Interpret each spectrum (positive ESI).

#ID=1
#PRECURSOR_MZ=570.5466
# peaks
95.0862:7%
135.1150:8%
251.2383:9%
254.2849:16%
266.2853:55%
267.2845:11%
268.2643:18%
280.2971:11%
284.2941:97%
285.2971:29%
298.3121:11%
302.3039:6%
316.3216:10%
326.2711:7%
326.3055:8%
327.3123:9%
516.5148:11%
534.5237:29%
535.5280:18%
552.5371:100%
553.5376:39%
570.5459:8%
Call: Ion formula C35H72NO4+; adduct and structure open. A better scan would help confirm this. Elutes at 10.3 min.

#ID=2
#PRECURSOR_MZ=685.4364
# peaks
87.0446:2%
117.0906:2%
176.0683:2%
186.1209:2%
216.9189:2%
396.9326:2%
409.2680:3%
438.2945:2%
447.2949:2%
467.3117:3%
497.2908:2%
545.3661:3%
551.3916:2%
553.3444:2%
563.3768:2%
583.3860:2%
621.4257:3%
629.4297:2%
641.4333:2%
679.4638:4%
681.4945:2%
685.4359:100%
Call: Ion formula probably C42H63NaO4P+. A better scan would help confirm this. Elutes at 10.8 min.

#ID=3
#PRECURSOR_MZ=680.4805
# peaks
137.1070:11%
165.0934:7%
233.1751:11%
251.0365:7%
298.8694:7%
316.9893:7%
326.0172:7%
331.2086:6%
439.2004:40% (C26H32O4P+)
440.2065:8%
487.8336:8%
495.2675:76%
496.2663:24%
551.3275:100% (C34H48O4P+)
552.3293:9%
553.3444:10% (C34H50O4P+)
563.3807:11%
607.3953:45%
608.3901:8%
663.4511:29% (C42H64O4P+ loss of NH3)
664.4565:18% (C42H65O4P+•)
678.4789:9%
Call: Tentatively Tris(2,4-di-tert-butylphenyl)phosphate, CC(C)(C)c1ccc(OP(=O)(Oc2ccc(C(C)(C)C)cc2C(C)(C)C)Oc2ccc(C(C)(C)C)cc2C(C)(C)C)c(C(C)(C)C)c1 (C42H63O4P, [M+NH4]+). Elutes at 10.8 min.
Chance of each structure for C42H63O4P [M+NH4]+: Tris(2,4-di-tert-butylphenyl)phosphate, CC(C)(C)c1ccc(OP(=O)(Oc2ccc(C(C)(C)C)cc2C(C)(C)C)Oc2ccc(C(C)(C)C)cc2C(C)(C)C)c(C(C)(C)C)c1 58% | none of these 42%

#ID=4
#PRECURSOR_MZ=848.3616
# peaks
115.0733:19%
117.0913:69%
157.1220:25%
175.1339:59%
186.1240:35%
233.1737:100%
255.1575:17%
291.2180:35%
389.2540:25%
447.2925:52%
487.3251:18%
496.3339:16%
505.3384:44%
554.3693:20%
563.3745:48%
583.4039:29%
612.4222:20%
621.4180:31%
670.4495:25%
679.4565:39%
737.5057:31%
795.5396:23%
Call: Fragments with one fitting formula: 157.1220 C9H17O2+, 117.0913 C6H13O2+. Elutes at 10.8 min.

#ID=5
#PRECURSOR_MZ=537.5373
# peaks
235.1085:2%
281.2971:15%
282.2791:100% (C18H36NO+)
283.2835:16%
284.2835:4%
299.3062:11%
300.3016:3%
310.3139:3%
Call: [M+H]+ of C34H68N2O2; a weak lead is N-[2-(hexadecanoylamino)ethyl]hexadecanamide, CCCCCCCCCCCCCCCC(=O)NCCNC(=O)CCCCCCCCCCCCCCC or something close to it. A better scan would help confirm this. Elutes at 11.2 min.
Chance of each structure for C34H68N2O2 [M+H]+: N-[2-(hexadecanoylamino)ethyl]hexadecanamide, CCCCCCCCCCCCCCCC(=O)NCCNC(=O)CCCCCCCCCCCCCCC 61% | none of these 39%

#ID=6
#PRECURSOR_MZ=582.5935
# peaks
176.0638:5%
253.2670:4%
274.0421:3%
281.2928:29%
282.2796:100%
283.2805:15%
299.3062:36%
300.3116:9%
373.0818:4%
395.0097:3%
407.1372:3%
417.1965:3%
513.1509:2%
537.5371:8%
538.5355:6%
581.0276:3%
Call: Ion formula probably C36H76N3O2+. A better scan would help confirm this. Elutes at 11.2 min.

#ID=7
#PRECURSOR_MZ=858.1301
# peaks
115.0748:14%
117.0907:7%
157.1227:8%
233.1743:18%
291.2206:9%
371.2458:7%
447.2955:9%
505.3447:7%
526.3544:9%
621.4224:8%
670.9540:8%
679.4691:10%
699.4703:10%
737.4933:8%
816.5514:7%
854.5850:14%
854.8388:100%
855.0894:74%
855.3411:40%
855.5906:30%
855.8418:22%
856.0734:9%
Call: Fragments with one fitting formula: 117.0907 C6H13O2+, 115.0748 C6H11O2+. Elutes at 11.3 min.

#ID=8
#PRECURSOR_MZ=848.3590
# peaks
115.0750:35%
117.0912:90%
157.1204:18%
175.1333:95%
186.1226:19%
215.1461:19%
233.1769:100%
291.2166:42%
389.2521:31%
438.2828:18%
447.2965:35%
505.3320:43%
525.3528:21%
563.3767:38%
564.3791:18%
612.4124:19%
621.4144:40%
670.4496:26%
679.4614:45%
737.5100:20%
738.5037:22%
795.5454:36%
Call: Fragments with one fitting formula: 117.0912 C6H13O2+, 115.0750 C6H11O2+. Elutes at 11.4 min.

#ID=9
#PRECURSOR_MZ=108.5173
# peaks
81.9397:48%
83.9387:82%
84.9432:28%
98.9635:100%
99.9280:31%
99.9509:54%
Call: Likely inorganic or metal-containing ion. Elutes at 12.2 min.

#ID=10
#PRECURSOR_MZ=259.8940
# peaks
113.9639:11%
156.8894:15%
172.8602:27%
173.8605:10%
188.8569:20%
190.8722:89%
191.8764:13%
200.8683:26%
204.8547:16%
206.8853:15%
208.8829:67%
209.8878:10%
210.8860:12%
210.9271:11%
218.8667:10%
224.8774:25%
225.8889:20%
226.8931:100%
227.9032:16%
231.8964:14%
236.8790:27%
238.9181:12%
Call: Likely inorganic or metal-containing ion. Elutes at 12.3 min.

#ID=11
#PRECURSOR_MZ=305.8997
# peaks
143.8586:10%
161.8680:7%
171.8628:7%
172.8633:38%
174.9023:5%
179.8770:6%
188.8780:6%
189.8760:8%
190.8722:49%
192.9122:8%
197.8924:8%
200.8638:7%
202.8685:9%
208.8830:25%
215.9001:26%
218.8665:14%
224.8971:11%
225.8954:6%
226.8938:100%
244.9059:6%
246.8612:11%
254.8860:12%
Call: Likely inorganic or metal-containing ion. Elutes at 12.3 min.

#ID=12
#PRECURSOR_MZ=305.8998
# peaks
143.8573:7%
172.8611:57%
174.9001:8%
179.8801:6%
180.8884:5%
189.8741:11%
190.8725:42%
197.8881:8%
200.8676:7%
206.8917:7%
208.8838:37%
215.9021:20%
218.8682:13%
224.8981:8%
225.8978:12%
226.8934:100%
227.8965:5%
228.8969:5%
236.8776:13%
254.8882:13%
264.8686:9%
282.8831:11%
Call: Likely inorganic or metal-containing ion. Elutes at 12.3 min.

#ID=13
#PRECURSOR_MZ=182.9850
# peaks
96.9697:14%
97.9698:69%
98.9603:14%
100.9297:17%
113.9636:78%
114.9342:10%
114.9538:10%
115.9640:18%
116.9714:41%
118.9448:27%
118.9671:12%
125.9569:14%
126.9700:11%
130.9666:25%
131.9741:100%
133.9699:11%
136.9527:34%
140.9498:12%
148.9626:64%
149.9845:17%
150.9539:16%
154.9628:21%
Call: Likely inorganic or metal-containing ion. Elutes at 12.3 min.

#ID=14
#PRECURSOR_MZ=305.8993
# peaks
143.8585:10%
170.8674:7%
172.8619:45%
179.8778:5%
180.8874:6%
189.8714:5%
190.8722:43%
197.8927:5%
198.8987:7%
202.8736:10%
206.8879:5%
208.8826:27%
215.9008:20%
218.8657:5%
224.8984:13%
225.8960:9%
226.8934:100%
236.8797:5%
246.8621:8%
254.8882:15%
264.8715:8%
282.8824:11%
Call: Likely inorganic or metal-containing ion. Elutes at 12.4 min.

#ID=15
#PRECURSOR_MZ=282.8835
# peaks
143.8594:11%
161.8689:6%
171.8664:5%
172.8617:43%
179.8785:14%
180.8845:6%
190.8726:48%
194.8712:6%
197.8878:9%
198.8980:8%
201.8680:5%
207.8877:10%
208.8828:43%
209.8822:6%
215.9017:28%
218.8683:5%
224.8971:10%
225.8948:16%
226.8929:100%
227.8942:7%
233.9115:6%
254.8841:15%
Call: Likely inorganic or metal-containing ion. Elutes at 12.4 min.

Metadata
Organism: Mus musculus
Acquired on: impact
Sample: extract: methanol-water (1:1); method: C18 RP-UHPLC, Bruker Maxis Impact, positive ESI; health: healthy; material: caecum tissue
Project: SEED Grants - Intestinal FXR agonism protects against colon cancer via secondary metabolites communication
